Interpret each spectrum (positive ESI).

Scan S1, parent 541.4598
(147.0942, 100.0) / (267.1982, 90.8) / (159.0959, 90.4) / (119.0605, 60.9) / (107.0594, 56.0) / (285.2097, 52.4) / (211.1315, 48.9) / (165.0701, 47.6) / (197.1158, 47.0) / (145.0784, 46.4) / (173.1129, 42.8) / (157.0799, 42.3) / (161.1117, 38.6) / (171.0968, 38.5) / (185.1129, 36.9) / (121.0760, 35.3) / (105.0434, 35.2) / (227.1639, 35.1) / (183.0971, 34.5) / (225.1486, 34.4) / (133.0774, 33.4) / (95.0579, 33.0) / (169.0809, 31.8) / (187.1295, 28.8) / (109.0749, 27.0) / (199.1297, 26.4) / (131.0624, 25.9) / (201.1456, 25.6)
Fragments with one fitting formula: 119.0605 C7H7N2+. Observed at 10.1 min.

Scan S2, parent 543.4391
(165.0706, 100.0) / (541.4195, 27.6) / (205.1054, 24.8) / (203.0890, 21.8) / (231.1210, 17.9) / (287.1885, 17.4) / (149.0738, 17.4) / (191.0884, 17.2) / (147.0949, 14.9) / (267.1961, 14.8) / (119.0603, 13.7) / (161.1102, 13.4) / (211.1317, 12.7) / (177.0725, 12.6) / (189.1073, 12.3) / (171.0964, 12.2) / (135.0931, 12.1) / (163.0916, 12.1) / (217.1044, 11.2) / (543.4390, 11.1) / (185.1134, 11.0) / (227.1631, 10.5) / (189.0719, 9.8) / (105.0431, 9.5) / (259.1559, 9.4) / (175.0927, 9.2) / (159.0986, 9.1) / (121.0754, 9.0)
Fragments with one fitting formula: 119.0603 C7H7N2+. Observed at 10.2 min.

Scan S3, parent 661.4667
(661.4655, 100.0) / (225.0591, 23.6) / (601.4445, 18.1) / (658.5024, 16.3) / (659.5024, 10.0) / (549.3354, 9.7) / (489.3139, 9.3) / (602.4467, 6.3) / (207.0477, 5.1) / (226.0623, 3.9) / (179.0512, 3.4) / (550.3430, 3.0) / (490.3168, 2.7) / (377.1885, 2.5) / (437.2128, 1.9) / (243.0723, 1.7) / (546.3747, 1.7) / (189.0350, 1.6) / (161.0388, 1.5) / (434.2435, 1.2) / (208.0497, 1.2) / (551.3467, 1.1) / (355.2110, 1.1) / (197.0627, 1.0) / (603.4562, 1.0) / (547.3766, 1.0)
Ion formula probably C37H66NaO8+. Observed at 10.2 min.

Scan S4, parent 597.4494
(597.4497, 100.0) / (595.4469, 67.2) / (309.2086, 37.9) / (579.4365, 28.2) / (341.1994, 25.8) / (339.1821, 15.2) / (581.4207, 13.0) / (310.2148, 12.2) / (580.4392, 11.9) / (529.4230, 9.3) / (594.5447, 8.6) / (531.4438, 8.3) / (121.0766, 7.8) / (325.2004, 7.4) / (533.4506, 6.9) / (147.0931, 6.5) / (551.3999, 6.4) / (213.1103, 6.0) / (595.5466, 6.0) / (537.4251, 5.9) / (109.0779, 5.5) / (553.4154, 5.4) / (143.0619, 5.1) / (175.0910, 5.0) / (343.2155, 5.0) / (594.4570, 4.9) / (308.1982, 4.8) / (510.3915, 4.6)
Neutral losses: H2O to 579.4365. Observed at 10.3 min.

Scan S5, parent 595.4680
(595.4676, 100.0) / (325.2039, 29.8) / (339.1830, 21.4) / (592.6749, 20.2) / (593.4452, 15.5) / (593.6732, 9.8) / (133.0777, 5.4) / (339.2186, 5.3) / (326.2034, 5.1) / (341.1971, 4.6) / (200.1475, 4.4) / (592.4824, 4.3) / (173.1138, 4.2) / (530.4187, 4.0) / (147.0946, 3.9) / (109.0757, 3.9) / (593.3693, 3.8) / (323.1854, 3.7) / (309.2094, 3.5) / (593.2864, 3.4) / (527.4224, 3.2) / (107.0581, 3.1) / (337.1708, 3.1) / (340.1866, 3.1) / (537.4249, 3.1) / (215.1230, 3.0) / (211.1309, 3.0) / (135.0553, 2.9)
Fragments with one fitting formula: 109.0757 C6H9N2+. Observed at 10.4 min.

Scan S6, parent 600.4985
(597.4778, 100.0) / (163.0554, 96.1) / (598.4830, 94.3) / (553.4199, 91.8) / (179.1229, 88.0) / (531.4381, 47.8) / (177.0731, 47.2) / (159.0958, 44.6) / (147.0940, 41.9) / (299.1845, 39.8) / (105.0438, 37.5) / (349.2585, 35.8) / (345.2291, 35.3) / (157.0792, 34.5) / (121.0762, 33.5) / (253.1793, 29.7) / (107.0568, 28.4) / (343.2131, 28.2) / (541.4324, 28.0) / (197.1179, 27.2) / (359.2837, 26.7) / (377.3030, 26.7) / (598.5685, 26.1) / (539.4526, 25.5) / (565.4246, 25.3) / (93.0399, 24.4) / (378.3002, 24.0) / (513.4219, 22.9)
Unknown. Observed at 10.5 min.

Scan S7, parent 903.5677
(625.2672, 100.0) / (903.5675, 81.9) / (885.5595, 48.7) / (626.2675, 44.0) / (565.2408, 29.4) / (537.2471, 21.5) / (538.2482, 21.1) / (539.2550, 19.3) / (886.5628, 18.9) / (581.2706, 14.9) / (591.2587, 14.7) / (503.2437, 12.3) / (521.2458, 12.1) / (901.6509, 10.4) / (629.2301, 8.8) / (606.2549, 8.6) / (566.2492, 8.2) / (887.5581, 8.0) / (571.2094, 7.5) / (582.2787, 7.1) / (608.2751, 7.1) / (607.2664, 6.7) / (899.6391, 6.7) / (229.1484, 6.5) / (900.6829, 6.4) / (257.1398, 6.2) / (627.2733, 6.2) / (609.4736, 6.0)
Ion formula probably C55H75N4O7+. The call may need more than this one scan. Observed at 10.7 min.
Annotated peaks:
  257.1398 C14H17N4O+
  537.2471 C29H35N3O7+•
  539.2550 C33H35N2O5+
  591.2587 C35H35N4O5+
  608.2751 C36H38N3O6+
  625.2672 C35H37N4O7+
  903.5675 precursor

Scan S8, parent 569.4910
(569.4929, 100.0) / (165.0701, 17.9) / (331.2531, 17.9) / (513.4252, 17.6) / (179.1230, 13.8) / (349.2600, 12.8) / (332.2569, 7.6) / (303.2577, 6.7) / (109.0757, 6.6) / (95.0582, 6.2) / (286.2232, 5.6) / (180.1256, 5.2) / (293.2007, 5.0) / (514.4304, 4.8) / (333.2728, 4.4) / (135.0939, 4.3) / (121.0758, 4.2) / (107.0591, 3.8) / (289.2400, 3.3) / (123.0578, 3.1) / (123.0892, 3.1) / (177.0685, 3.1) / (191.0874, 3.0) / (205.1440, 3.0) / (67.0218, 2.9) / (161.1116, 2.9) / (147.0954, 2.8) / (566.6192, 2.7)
Fragments with one fitting formula: 109.0757 C6H9N2+. Observed at 10.8 min.

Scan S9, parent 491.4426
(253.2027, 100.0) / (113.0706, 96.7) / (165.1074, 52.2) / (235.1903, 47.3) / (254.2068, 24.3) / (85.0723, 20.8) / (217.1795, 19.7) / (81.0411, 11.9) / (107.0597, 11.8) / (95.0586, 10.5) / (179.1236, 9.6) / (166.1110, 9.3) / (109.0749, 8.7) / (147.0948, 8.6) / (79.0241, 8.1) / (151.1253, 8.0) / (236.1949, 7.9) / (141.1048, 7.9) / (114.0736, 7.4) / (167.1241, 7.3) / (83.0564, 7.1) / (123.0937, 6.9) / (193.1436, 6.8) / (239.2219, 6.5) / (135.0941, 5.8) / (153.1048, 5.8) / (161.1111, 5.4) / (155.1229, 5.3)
Fragments with one fitting formula: 113.0706 C5H9N2O+. Observed at 10.8 min.

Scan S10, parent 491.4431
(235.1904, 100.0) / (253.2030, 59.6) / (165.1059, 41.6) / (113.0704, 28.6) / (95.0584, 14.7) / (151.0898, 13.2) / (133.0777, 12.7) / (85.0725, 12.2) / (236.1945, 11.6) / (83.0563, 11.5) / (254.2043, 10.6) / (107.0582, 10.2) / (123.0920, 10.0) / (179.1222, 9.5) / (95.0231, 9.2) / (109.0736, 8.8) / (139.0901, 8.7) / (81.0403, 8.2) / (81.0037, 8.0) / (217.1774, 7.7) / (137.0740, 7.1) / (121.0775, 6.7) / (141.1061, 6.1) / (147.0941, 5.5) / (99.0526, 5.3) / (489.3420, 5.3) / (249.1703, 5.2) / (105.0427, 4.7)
Fragments with one fitting formula: 123.0920 C7H11N2+, 113.0704 C5H9N2O+. Observed at 10.8 min.

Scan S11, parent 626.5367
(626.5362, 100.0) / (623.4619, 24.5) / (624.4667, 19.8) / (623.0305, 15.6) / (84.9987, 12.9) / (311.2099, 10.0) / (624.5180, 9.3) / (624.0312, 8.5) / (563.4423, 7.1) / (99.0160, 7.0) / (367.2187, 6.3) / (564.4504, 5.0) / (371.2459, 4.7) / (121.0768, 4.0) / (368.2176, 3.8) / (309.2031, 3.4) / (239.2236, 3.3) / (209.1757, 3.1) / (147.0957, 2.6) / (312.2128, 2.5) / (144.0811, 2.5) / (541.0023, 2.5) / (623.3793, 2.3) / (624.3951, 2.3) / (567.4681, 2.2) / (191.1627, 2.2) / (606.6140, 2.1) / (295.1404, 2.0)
Fragments with one fitting formula: 144.0811 C10H10N+. Observed at 10.9 min.

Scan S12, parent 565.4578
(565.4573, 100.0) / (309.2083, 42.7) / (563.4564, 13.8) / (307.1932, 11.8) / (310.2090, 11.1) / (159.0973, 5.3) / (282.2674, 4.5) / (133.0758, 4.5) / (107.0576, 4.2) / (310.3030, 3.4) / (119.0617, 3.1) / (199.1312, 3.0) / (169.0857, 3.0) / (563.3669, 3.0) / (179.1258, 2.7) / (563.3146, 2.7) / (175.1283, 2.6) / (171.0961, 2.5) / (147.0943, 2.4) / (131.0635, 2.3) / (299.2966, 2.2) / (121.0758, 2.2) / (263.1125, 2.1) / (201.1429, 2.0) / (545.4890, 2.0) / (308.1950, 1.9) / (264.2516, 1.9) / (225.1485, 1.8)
Unassigned. Observed at 11.2 min.

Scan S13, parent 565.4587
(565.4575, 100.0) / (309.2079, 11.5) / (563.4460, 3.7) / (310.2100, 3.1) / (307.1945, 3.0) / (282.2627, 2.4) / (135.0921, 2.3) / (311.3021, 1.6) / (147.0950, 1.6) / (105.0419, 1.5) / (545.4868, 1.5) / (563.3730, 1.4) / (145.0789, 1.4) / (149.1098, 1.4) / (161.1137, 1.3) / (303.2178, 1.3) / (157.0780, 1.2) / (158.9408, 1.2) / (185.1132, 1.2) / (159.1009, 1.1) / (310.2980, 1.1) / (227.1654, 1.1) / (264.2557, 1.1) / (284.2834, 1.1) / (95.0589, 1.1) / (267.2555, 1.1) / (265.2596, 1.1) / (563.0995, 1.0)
Fragments with one fitting formula: 135.0921 C8H11N2+. Observed at 11.2 min.

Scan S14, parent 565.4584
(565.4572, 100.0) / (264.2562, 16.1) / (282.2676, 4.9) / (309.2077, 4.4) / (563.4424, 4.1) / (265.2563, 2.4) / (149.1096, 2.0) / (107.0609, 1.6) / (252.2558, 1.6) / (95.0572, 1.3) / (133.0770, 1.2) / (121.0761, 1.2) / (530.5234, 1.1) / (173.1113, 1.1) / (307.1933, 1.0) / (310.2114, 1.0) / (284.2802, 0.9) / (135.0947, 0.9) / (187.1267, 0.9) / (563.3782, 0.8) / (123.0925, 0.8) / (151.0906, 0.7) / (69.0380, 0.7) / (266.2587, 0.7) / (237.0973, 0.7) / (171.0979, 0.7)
Fragments with one fitting formula: 107.0609 C6H7N2+. Tentative formulas, best first: C33H61N2O5+ (score 0.32, explains 54%). Observed at 11.3 min.

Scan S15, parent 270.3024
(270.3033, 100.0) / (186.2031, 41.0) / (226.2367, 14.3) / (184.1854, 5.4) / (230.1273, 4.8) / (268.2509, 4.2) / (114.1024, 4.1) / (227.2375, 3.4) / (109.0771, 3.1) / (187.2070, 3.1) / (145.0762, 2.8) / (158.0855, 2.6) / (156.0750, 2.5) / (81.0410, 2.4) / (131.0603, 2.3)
Unassigned. Observed at 11.3 min.

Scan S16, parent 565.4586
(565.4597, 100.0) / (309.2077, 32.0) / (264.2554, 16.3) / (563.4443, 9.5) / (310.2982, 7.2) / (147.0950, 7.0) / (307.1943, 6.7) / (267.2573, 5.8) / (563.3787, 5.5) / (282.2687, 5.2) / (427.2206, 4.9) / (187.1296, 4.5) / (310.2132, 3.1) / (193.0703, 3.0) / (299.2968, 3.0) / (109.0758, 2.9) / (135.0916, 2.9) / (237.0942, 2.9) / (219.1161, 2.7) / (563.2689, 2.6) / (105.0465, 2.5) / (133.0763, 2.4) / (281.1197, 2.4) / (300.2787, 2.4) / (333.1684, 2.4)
Fragments with one fitting formula: 135.0916 C8H11N2+, 109.0758 C6H9N2+. Observed at 11.3 min.

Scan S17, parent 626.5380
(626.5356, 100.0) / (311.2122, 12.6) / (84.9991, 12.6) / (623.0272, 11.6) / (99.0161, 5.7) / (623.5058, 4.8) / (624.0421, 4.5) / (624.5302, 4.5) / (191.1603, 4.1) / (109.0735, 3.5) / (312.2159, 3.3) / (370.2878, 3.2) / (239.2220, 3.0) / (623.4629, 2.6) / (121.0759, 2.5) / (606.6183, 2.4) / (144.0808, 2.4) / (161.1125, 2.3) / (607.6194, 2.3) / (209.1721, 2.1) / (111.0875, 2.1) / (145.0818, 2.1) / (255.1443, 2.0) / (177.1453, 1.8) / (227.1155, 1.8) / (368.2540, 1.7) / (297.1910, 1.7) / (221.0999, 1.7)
Fragments with one fitting formula: 144.0808 C10H10N+. Observed at 11.4 min.

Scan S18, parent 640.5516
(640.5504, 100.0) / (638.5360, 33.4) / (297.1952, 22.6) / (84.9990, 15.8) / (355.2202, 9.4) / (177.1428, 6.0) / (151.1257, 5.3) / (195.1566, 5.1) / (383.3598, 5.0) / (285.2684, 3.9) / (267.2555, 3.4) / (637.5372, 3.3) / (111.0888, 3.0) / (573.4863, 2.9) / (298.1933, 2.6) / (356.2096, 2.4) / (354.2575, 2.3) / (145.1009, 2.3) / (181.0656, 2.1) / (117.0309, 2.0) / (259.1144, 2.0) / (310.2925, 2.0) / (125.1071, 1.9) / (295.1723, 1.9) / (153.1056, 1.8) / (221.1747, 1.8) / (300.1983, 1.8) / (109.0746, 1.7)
Fragments with one fitting formula: 145.1009 C11H13+, 125.1071 C7H13N2+. Observed at 11.4 min.

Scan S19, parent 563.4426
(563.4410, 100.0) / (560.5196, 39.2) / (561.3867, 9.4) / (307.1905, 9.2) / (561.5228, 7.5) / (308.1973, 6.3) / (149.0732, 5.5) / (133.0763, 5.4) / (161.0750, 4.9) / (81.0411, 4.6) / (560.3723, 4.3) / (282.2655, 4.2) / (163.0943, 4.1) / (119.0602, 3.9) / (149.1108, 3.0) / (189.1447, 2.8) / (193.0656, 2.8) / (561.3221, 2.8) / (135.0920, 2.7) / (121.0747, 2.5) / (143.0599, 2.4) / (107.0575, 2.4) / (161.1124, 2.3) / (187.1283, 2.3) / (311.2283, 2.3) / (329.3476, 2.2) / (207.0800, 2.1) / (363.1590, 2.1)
Fragments with one fitting formula: 143.0599 C9H7N2+, 135.0920 C8H11N2+, 119.0602 C7H7N2+. Observed at 11.6 min.

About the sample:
Source: Sarcophyton glaucum
Acquired on: maXis
Sample: setting: Turtle Cove; strain: S. glaucum clade D; extract: dichloromethane-methanol (1:1); method: C18 reverse phase, ESI positive, maXis; latitude and longitude as deposited: 7.08 N, 134.26 E; material: soft coral crude extract
Dataset: Sarcophyton coral samples from Palau
